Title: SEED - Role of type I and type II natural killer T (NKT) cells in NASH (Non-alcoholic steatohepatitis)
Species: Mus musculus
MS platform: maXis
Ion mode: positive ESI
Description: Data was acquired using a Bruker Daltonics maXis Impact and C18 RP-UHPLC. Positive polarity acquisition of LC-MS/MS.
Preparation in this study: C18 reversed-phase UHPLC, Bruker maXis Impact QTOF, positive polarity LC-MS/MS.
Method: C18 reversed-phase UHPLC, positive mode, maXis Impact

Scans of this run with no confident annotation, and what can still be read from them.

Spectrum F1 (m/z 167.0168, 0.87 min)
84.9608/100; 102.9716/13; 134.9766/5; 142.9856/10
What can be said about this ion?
Reads as inorganic or metal-containing ion.

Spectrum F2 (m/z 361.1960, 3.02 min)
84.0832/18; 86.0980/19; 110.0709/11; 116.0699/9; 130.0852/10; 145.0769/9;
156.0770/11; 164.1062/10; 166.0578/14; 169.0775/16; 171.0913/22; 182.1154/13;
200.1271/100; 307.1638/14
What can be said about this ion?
Composition C16H29N2O7+; not identified further. A better scan would help confirm this.

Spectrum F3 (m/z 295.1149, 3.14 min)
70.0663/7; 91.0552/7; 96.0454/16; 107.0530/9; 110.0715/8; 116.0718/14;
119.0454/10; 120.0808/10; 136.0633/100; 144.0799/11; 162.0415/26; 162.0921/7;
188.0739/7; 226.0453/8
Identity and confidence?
Ion formula probably C11H15N6O4+. A better scan would help confirm this.
Structure candidates for C11H14N6O4 [M+H]+, most likely first: COC(=O)C(NC(=O)Nc1ncnc2nc[nH]c12)C(C)O (in silico), p=0.13; something else, p=0.87

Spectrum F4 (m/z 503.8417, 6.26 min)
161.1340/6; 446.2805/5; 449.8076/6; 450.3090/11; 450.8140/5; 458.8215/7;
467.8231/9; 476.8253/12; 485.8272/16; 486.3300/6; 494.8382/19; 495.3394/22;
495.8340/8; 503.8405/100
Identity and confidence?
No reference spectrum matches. No confident formula. Neutral losses: 2 H2O to 467.8231, CH3NO to 458.8215, 3 H2O to 449.8076.
